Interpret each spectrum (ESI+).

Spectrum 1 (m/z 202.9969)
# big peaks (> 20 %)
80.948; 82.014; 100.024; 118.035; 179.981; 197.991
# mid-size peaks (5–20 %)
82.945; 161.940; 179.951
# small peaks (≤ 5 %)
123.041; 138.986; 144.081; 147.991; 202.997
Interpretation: Likely magnesium adduct ion: MgC4H7N2O4S+. Retention 42 s.

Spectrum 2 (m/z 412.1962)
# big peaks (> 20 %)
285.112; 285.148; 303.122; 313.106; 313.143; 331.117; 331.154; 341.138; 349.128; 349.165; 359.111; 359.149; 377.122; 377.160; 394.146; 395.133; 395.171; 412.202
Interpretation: Unknown. Retention 270 s.

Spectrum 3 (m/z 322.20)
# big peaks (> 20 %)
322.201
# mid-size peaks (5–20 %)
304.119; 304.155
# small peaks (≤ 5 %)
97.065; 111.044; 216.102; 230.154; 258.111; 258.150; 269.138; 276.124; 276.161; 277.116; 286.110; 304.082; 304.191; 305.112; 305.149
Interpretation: Fragments with one fitting formula: 111.044 C6H7O2+, 97.065 C6H9O+. Retention 188 s.

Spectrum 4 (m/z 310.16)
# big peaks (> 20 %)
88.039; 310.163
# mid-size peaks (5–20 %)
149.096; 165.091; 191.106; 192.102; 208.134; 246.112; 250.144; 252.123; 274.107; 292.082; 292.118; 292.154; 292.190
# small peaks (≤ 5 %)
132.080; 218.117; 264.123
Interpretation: Fragments with one fitting formula: 149.096 C10H13O+, 88.039 C3H6NO2+. Retention 199 s.

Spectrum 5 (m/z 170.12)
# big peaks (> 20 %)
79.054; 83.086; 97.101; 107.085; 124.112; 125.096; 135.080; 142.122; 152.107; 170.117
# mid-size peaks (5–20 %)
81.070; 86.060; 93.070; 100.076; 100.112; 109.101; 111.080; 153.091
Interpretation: No confident match or formula. Retention 241 s.

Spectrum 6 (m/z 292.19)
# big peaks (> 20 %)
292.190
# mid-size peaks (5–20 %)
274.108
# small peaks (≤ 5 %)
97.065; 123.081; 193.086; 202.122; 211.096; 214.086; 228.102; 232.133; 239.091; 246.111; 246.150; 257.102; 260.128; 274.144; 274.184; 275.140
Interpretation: Fragments with one fitting formula: 123.081 C8H11O+, 97.065 C6H9O+. Retention 185 s.

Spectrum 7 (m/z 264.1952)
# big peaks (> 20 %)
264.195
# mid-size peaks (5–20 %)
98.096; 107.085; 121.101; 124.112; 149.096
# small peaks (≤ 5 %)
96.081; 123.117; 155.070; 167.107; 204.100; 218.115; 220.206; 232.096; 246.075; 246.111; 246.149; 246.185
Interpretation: Fragments with one fitting formula: 149.096 C10H13O+, 124.112 C8H14N+, 123.117 C9H15+, 121.101 C9H13+, 107.085 C8H11+, 98.096 C6H12N+, 96.081 C6H10N+. Retention 243 s.

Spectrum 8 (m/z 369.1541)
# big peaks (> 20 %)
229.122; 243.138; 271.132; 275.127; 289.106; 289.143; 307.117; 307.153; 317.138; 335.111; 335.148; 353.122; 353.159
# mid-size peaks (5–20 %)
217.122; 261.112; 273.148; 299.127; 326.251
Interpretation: Likely calcium adduct ion: CaC12H29N2O8+. Retention 306 s.

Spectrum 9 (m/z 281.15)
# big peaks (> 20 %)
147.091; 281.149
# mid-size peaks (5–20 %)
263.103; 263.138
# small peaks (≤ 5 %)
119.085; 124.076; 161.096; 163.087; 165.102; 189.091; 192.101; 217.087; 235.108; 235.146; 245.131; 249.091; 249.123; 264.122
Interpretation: Fragments with one fitting formula: 165.102 C9H13N2O+, 147.091 C9H11N2+, 124.076 C7H10NO+, 119.085 C9H11+. Retention 173 s.

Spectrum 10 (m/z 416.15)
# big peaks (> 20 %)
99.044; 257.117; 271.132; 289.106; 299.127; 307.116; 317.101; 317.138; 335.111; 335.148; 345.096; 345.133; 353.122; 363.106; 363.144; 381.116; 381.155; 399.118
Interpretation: Fragments with one fitting formula: 99.044 C5H7O2+. Retention 235 s.

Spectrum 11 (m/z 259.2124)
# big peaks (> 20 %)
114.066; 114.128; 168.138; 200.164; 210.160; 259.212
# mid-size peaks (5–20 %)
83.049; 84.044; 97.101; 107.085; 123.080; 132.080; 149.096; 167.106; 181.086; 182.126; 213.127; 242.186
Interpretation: Fragments with one fitting formula: 168.138 C10H18NO+, 114.128 C7H16N+, 114.066 C4H8N3O+, 107.085 C8H11+, 97.101 C7H13+, 84.044 C4H6NO+. Retention 309 s.

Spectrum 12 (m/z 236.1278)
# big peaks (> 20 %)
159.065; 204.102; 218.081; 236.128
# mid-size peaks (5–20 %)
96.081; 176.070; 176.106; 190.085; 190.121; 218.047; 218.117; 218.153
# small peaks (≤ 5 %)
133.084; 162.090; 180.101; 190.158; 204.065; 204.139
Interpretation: Fragments with one fitting formula: 96.081 C6H10N+. Retention 238 s.

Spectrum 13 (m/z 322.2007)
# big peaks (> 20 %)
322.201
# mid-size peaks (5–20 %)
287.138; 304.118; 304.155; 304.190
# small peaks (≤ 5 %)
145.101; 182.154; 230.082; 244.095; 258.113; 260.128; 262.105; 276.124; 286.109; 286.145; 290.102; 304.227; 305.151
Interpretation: No confident match or formula. Retention 240 s.

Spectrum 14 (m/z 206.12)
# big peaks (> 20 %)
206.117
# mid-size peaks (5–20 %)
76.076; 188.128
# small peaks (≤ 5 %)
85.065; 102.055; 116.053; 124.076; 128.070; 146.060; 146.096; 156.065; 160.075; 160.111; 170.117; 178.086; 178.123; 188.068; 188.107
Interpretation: Fragments with one fitting formula: 102.055 C4H8NO2+, 85.065 C5H9O+, 76.076 C3H10NO+. Retention 96 s.

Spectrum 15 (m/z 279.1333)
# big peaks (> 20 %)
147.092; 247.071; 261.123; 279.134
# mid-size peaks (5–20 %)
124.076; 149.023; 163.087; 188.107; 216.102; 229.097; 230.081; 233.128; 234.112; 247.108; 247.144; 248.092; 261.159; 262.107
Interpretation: Fragments with one fitting formula: 147.092 C9H11N2+, 124.076 C7H10NO+. Retention 197 s.

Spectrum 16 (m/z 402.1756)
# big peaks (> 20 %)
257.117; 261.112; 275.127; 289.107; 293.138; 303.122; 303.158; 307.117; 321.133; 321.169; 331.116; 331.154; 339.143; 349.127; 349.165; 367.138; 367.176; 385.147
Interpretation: Not annotated. Retention 285 s.

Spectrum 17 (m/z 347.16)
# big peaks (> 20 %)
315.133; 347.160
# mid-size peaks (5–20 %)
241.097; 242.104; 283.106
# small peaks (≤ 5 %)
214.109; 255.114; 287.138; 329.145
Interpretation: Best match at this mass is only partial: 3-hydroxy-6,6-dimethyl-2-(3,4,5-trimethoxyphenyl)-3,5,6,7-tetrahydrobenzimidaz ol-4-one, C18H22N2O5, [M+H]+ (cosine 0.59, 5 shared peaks). Retention 224 s.

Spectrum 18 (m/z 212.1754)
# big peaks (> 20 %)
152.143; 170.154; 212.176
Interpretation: Fragments with one fitting formula: 170.154 C10H20NO+, 152.143 C10H18N+. Retention 331 s.

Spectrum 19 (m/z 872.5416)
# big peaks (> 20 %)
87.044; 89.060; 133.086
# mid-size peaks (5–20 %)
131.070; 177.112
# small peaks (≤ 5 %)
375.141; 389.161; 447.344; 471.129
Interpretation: Fragments with one fitting formula: 131.070 C6H11O3+, 89.060 C4H9O2+, 87.044 C4H7O2+. Retention 316 s.

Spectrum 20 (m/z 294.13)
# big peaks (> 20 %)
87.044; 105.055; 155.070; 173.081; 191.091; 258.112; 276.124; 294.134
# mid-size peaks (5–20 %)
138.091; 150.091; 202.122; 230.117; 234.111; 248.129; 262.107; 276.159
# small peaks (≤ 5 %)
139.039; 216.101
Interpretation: Fragments with one fitting formula: 173.081 C8H13O4+, 155.070 C8H11O3+, 150.091 C9H12NO+, 138.091 C8H12NO+, 105.055 C4H9O3+, 87.044 C4H7O2+. Retention 295 s.

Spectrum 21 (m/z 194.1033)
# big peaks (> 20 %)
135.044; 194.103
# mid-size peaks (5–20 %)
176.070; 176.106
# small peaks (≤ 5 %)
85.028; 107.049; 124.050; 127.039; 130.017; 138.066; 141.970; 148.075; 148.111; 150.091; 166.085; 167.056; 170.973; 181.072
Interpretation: Fragments with one fitting formula: 150.091 C9H12NO+, 148.111 C10H14N+, 138.066 C6H8N3O+, 124.050 C5H6N3O+. Retention 65 s.

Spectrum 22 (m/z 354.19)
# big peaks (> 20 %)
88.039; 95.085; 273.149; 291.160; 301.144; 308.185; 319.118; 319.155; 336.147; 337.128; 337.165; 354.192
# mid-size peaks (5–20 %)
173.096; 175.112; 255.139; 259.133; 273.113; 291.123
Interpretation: Fragments with one fitting formula: 95.085 C7H11+, 88.039 C3H6NO2+. Retention 313 s.

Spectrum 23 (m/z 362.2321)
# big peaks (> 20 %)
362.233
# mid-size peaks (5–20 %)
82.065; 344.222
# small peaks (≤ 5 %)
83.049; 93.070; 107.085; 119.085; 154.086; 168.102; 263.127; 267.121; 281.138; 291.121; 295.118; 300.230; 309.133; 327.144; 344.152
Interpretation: Fragments with one fitting formula: 154.086 C8H12NO2+, 119.085 C9H11+, 107.085 C8H11+, 93.070 C7H9+, 83.049 C5H7O+, 82.065 C5H8N+. Retention 290 s.

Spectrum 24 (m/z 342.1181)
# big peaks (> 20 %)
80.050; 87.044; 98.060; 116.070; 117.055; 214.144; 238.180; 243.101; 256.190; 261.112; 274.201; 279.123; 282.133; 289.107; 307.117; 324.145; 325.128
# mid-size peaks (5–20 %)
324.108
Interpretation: Fragments with one fitting formula: 117.055 C5H9O3+, 116.070 C5H10NO2+, 98.060 C5H8NO+, 87.044 C4H7O2+, 80.050 C5H6N+. Retention 223 s.

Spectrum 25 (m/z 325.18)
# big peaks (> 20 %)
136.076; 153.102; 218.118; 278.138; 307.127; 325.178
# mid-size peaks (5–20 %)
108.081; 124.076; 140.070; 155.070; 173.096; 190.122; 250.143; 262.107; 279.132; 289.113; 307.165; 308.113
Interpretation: Fragments with one fitting formula: 155.070 C8H11O3+, 153.102 C8H13N2O+, 136.076 C8H10NO+, 124.076 C7H10NO+, 108.081 C7H10N+. Retention 181 s.
